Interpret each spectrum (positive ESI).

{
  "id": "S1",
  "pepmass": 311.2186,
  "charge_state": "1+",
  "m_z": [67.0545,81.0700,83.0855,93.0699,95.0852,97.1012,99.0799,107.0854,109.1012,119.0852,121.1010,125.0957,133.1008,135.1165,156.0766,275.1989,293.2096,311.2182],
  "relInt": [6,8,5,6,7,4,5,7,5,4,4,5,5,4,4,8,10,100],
  "ion": ["C5H7+","C6H9+","C6H11+","C7H9+","C7H11+","C7H13+","C6H11O+","C8H11+","C8H13+","C9H11+ (loss of C7H21NaO4)","","C8H13O+ (loss of C8H19NaO3)","C10H13+ (loss of C6H19NaO4)","C10H15+ (loss of C6H17NaO4)","","","C16H30NaO3+ (loss of H2O)","C16H32NaO4+ (precursor)"]
}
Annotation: Likely formula C16H32O4 ([M+Na]+, ion C16H32NaO4+). A better scan would help confirm this. (p = 0.72). Eluted at 3.9 min.

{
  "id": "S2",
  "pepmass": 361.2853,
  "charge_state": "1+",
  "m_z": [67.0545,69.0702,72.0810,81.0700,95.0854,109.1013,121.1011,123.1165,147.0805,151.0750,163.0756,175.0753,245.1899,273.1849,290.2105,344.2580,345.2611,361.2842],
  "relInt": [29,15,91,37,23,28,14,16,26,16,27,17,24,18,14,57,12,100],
  "ion": ["C5H7+","C5H9+","C4H10N+","C6H9+","C7H11+","C8H13+","","C9H15+","C10H11O+","C9H11O2+","C10H11O2+ (loss of C12H26N2)","C11H11O2+ (loss of C11H26N2)","C17H25O+ (loss of C5H12N2O)","C18H25O2+ (loss of C4H12N2)","C18H28NO2+ (loss of C4H9N)","C22H34NO2+ (loss of NH3)","","C22H37N2O2+ (precursor)"]
}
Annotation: Likely formula C22H36N2O2 ([M+H]+, ion C22H37N2O2+). (p = 0.71). Eluted at 3.9 min.

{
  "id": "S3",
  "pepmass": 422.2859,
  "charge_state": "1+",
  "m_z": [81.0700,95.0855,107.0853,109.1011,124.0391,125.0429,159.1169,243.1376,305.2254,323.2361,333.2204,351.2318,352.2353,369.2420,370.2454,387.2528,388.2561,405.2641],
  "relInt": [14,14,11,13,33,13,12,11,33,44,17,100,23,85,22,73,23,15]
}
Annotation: Fragments with one fitting formula: 159.1169 C12H15+, 109.1011 C8H13+, 107.0853 C8H11+, 95.0855 C7H11+, 81.0700 C6H9+. Formula: undetermined. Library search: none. Eluted at 3.8 min.

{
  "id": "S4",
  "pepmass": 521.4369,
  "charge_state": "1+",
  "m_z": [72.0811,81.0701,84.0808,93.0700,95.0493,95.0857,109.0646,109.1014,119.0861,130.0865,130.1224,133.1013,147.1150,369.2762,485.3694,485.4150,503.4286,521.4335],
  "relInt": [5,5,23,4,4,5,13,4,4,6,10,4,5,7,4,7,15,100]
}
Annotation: Neutral losses: H2O to 503.4286, 2 H2O to 485.4150. Fragments with one fitting formula: 133.1013 C10H13+, 130.0865 C6H12NO2+, 119.0861 C9H11+, 109.1014 C8H13+, 95.0857 C7H11+, 95.0493 C6H7O+, 93.0700 C7H9+, 84.0808 C5H10N+, 81.0701 C6H9+, 72.0811 C4H10N+. Formula: undetermined. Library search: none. Eluted at 3.9 min.

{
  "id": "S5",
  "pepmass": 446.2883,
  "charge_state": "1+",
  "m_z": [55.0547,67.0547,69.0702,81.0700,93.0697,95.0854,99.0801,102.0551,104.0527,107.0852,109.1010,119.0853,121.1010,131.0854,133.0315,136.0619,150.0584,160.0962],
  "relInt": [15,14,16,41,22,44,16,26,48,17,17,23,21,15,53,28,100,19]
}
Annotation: Fragments with one fitting formula: 131.0854 C10H11+, 119.0853 C9H11+, 109.1010 C8H13+, 107.0852 C8H11+, 102.0551 C4H8NO2+, 95.0854 C7H11+, 93.0697 C7H9+, 81.0700 C6H9+, 69.0702 C5H9+, 67.0547 C5H7+, 55.0547 C4H7+. Formula: undetermined. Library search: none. Eluted at 3.4 min.

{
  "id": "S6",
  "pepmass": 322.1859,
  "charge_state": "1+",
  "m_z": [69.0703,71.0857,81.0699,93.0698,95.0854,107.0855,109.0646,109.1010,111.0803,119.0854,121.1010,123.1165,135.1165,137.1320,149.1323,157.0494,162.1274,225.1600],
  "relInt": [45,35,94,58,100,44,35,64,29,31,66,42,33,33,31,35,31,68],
  "ion": ["C5H9+","C5H11+","C6H9+","C7H9+","C7H11+","C8H11+","C7H9O+","C8H13+","C7H11O+","C9H11+","","C9H15+ (loss of C5H13NO7)","C10H15+ (loss of C4H13NO7)","C10H17+ (loss of C4H11NO7)","C11H17+ (loss of C3H11NO7)","C7H9O4+ (loss of C7H19NO3)","C11H16N+ (loss of C3H12O7)",""]
}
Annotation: Tentative composition C14H28NO7+. (p = 0.54). Eluted at 3.5 min.

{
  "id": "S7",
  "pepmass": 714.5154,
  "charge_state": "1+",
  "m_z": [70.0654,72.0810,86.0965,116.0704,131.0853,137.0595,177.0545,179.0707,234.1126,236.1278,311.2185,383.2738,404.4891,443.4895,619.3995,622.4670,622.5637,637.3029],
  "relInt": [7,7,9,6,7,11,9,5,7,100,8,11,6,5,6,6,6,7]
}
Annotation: Formula candidates: C39H72NO10+ 0.57. Under C39H72NO10+: assigned ions: 622.4670 C36H64NO7+, 383.2738 C29H35+, 236.1278 C13H18NO3+, 234.1126 C13H16NO3+, 179.0707 C10H11O3+, 177.0545 C10H9O3+, 137.0595 C8H9O2+, 131.0853 C10H11+, 116.0704 C5H10NO2+, 86.0965 C5H12N+, 72.0810 C4H10N+, 70.0654 C4H8N+. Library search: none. Eluted at 3.8 min.

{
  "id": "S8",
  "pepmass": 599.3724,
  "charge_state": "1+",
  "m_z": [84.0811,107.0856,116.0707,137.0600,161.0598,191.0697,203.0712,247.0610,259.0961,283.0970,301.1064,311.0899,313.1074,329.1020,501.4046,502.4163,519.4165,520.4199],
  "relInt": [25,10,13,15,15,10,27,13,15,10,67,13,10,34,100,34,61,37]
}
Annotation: Neutral losses: SO3 to 519.4165. Fragments with one fitting formula: 116.0707 C5H10NO2+, 107.0856 C8H11+, 84.0811 C5H10N+. Formula: undetermined. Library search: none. Eluted at 3.4 min.

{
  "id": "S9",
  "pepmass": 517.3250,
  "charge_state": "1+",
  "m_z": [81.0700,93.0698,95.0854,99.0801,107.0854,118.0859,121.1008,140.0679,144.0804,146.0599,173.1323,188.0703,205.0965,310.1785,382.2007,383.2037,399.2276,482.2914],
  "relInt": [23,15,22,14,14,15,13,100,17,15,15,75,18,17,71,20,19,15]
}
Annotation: Fragments with one fitting formula: 173.1323 C13H17+, 144.0804 C10H10N+, 118.0859 C5H12NO2+, 107.0854 C8H11+, 95.0854 C7H11+, 93.0698 C7H9+, 81.0700 C6H9+. Formula: undetermined. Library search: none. Eluted at 3.9 min.

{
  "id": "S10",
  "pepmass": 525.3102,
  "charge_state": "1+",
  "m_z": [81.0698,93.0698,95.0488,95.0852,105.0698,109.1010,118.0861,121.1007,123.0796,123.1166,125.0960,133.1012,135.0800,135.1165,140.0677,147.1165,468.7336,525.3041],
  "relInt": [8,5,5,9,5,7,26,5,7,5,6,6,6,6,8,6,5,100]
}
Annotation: Fragments with one fitting formula: 147.1165 C11H15+, 135.1165 C10H15+, 133.1012 C10H13+, 125.0960 C8H13O+, 123.1166 C9H15+, 118.0861 C5H12NO2+, 109.1010 C8H13+, 105.0698 C8H9+, 95.0852 C7H11+, 93.0698 C7H9+, 81.0698 C6H9+. Formula candidates: C34H41N2O3+ 0.10. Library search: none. Eluted at 4.0 min.

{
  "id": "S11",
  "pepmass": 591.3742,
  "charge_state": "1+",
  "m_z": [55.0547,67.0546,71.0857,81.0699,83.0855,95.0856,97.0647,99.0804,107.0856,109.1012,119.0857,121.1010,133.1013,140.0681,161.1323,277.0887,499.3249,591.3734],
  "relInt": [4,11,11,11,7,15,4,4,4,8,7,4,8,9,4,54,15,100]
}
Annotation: Fragments with one fitting formula: 161.1323 C12H17+, 133.1013 C10H13+, 119.0857 C9H11+, 109.1012 C8H13+, 107.0856 C8H11+, 95.0856 C7H11+, 83.0855 C6H11+, 81.0699 C6H9+, 71.0857 C5H11+, 67.0546 C5H7+, 55.0547 C4H7+. Formula candidates: C31H51N4O7+ 0.10. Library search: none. Eluted at 5.1 min.

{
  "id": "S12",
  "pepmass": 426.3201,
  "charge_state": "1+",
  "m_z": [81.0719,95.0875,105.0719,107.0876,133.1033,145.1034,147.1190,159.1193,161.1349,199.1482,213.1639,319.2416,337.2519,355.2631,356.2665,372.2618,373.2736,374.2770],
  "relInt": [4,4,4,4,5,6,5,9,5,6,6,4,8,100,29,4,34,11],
  "ion": ["","","","","","","","","","C15H19+","C16H21+","","C24H33O+ (loss of H11NO4)","C24H35O2+ (loss of H9NO3)","","","C24H37O3+ (loss of 2 H2O + NH3)",""]
}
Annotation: [M+NH4]+ of C24H40O5; best candidate, uncertain: Muricholic acid, CC(CCC(=O)O)C1CCC2C3C(O)C(O)C4CC(O)CCC4(C)C3CCC12C. Class: Steroids and steroid derivatives. A better scan would help confirm this. (p = 0.68). Eluted at 4.1 min.
Possible structures for C24H40O5 [M+NH4]+ (probability): 0.68 Muricholic acid, CC(CCC(=O)O)C1CCC2C3C(O)C(O)C4CC(O)CCC4(C)C3CCC12C; 0.04 CC(CCC(=O)O)C1CCC2C3C(O)CC4CC(O)CCC4(C)C3C(O)CC12C; 0.28 none of these

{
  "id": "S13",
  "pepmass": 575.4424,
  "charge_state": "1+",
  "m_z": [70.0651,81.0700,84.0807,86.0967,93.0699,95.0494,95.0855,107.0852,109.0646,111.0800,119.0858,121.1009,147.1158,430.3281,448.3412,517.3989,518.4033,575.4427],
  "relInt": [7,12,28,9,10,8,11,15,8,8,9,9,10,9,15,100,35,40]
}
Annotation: Fragments with one fitting formula: 147.1158 C11H15+, 119.0858 C9H11+, 107.0852 C8H11+, 95.0855 C7H11+, 95.0494 C6H7O+, 93.0699 C7H9+, 86.0967 C5H12N+, 84.0807 C5H10N+, 81.0700 C6H9+, 70.0651 C4H8N+. Formula: undetermined. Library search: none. Eluted at 3.7 min.

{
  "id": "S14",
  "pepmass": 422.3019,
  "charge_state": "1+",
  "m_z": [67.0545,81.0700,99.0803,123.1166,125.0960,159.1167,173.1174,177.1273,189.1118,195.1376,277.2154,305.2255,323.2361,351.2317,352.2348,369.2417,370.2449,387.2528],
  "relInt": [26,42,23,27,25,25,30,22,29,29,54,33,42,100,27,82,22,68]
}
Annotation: Fragments with one fitting formula: 173.1174 C9H17O3+, 159.1167 C12H15+, 123.1166 C9H15+, 81.0700 C6H9+, 67.0545 C5H7+. Formula candidates: C21H45NO5P+ 0.12. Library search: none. Eluted at 3.8 min.

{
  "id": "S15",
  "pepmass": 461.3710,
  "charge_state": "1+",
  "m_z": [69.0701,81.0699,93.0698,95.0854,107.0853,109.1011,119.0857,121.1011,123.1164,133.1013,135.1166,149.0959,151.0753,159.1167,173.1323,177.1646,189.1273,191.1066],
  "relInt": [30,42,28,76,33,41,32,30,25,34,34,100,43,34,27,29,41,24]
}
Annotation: Fragments with one fitting formula: 173.1323 C13H17+, 159.1167 C12H15+, 135.1166 C10H15+, 133.1013 C10H13+, 123.1164 C9H15+, 119.0857 C9H11+, 109.1011 C8H13+, 107.0853 C8H11+, 95.0854 C7H11+, 93.0698 C7H9+, 81.0699 C6H9+, 69.0701 C5H9+. Formula candidates: C28H49N2O3+ 0.29. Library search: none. Eluted at 5.1 min.

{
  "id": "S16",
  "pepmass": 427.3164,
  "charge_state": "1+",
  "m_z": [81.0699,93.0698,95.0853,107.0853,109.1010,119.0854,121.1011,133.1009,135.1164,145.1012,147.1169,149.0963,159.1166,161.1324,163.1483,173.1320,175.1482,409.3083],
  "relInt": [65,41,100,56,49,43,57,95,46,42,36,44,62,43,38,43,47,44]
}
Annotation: Formula candidates: C23H43N2O5+ 0.66; C26H44NaO3+ 0.33. Top candidate: [M+H]+ of C23H42N2O5. Under C23H43N2O5+: peaks explained: 175.1482 C13H19+, 173.1320 C13H17+, 163.1483 C12H19+, 161.1324 C12H17+, 159.1166 C12H15+, 149.0963 C10H13O+, 147.1169 C11H15+, 145.1012 C11H13+, 135.1164 C10H15+, 133.1009 C10H13+, 119.0854 C9H11+, 109.1010 C8H13+, 107.0853 C8H11+, 95.0853 C7H11+, 93.0698 C7H9+, 81.0699 C6H9+. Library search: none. Eluted at 4.9 min.

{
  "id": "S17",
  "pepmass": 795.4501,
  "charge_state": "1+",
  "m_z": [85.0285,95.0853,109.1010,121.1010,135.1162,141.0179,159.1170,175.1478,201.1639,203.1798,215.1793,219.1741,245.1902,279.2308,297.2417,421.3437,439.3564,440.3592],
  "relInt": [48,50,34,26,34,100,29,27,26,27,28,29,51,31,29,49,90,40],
  "ion": ["C4H5O2+","C7H11+","C8H13+","","C10H15+","C6H5O4+","C12H15+","C13H19+","C15H21+","C15H23+","C16H23+","C15H23O+","C17H25O+","C18H31O2+","C18H33O3+","C30H45O+","C30H47O2+",""]
}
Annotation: Likely formula C42H66O14 ([M+H]+, ion C42H67O14+). Class: Prenol lipids. (p = 0.87). Eluted at 4.6 min.
Possible structures for C42H66O14 [M+H]+ (probability): 0.14 CC1(C)CC(=O)C2(C)CCC3(C)C(=CCC4C5(C)CCC(OC6OC(C(=O)O)C(O)C(O)C6OC6OC(CO)C(O)C(O)C6O)C(C)(CO)C5CCC43C)C2C1; 0.86 none of these

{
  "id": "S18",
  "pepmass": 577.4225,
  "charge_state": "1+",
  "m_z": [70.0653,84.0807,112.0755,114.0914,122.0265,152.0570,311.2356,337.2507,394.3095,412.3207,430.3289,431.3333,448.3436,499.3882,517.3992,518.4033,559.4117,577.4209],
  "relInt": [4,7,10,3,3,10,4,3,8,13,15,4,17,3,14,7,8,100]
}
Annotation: Neutral losses: H2O to 559.4117. Fragments with one fitting formula: 114.0914 C6H12NO+, 84.0807 C5H10N+, 70.0653 C4H8N+. Formula: undetermined. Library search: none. Eluted at 3.6 min.

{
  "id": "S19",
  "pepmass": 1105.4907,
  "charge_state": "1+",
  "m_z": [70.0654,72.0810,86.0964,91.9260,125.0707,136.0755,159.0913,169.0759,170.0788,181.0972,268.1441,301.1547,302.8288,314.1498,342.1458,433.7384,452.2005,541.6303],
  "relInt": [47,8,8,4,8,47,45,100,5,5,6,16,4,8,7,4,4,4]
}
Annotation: Fragments with one fitting formula: 159.0913 C10H11N2+, 86.0964 C5H12N+, 72.0810 C4H10N+, 70.0654 C4H8N+. Formula: undetermined. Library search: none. Eluted at 3.7 min.

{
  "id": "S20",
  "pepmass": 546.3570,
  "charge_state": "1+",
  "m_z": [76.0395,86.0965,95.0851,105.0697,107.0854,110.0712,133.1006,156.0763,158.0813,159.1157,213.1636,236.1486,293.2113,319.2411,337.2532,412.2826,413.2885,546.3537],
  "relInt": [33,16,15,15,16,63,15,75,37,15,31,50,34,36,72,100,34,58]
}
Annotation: Fragments with one fitting formula: 158.0813 C7H12NO3+, 156.0763 C6H10N3O2+, 133.1006 C10H13+, 107.0854 C8H11+, 105.0697 C8H9+, 95.0851 C7H11+, 86.0965 C5H12N+, 76.0395 C2H6NO2+. Formula: undetermined. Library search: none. Eluted at 3.4 min.

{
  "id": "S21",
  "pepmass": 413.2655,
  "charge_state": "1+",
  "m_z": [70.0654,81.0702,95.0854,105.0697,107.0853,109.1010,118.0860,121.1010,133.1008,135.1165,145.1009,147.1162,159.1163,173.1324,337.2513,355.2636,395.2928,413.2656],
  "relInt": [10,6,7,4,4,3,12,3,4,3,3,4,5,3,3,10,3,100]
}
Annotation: Fragments with one fitting formula: 173.1324 C13H17+, 159.1163 C12H15+, 147.1162 C11H15+, 145.1009 C11H13+, 135.1165 C10H15+, 133.1008 C10H13+, 118.0860 C5H12NO2+, 109.1010 C8H13+, 107.0853 C8H11+, 105.0697 C8H9+, 95.0854 C7H11+, 81.0702 C6H9+, 70.0654 C4H8N+. Formula: undetermined. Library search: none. Eluted at 4.1 min.

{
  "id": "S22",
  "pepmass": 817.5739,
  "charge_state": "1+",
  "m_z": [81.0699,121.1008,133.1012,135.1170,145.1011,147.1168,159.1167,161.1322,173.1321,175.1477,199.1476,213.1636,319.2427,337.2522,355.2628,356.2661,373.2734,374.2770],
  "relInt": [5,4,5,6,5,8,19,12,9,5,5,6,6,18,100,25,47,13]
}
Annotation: Fragments with one fitting formula: 173.1321 C13H17+, 161.1322 C12H17+, 159.1167 C12H15+, 147.1168 C11H15+, 145.1011 C11H13+, 135.1170 C10H15+. Formula: undetermined. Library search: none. Eluted at 3.9 min.

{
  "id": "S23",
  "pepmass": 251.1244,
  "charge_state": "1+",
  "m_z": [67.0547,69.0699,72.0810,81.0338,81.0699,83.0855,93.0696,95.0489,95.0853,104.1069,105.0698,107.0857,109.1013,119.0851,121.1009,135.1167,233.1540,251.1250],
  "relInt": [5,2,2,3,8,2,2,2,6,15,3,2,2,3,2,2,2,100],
  "ion": ["C5H7+ (loss of C7H13NaO4)","C5H9+ (loss of C7H11NaO4)","","C5H5O+ (loss of C7H15NaO3)","C6H9+ (loss of C6H11NaO4)","C6H11+ (loss of C6H9NaO4)","C7H9+ (loss of C5H11NaO4)","C6H7O+ (loss of C6H13NaO3)","C7H11+ (loss of C5H9NaO4)","","C8H9+ (loss of C4H11NaO4)","C8H11+ (loss of C4H9NaO4)","C8H13+ (loss of C4H7NaO4)","C9H11+ (loss of C3H9NaO4)","","C10H15+ (loss of C2H5NaO4)","","C12H20NaO4+ (precursor)"]
}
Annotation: Tentative composition C12H20NaO4+. Another ion of the same compound would help confirm this. (p = 0.84). Eluted at 3.5 min.

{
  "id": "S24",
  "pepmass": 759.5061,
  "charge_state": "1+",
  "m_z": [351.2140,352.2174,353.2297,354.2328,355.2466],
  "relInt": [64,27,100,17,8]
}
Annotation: Formula candidates: C43H72N2O7P+ 0.08. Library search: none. Eluted at 4.0 min.

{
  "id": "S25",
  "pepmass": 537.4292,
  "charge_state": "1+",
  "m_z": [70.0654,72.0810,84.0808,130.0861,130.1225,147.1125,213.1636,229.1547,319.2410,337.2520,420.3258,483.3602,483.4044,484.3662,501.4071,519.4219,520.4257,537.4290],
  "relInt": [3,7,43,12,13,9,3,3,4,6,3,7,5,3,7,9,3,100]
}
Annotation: Neutral losses: 2 H2O to 501.4071. Fragments with one fitting formula: 147.1125 C6H15N2O2+, 84.0808 C5H10N+, 72.0810 C4H10N+, 70.0654 C4H8N+. Formula: undetermined. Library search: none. Eluted at 3.5 min.

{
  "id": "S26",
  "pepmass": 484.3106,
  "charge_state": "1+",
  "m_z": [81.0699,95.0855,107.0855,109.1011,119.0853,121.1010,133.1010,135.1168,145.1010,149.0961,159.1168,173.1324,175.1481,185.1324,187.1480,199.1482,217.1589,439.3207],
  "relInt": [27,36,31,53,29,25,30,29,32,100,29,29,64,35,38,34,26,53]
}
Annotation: Formula candidates: C22H46NO10+ 0.62. Top candidate: [M+NH4]+ of C22H42O10. Under C22H46NO10+: main product ions: 217.1589 C15H21O+, 199.1482 C15H19+, 187.1480 C14H19+, 185.1324 C14H17+, 175.1481 C13H19+, 173.1324 C13H17+, 159.1168 C12H15+, 149.0961 C10H13O+, 145.1010 C11H13+, 135.1168 C10H15+, 133.1010 C10H13+, 119.0853 C9H11+, 109.1011 C8H13+, 107.0855 C8H11+, 95.0855 C7H11+, 81.0699 C6H9+. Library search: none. Eluted at 4.9 min.

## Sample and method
Source: Mus musculus
MS platform: Q Exactive
Study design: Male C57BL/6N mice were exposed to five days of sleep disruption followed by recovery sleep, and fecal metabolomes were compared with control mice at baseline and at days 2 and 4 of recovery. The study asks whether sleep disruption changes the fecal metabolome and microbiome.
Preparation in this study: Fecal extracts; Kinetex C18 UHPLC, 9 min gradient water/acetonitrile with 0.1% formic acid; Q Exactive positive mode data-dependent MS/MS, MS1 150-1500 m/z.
Strain: C57BL/6N
Material: feces
Method: C18 UHPLC, Q Exactive, positive mode
Title: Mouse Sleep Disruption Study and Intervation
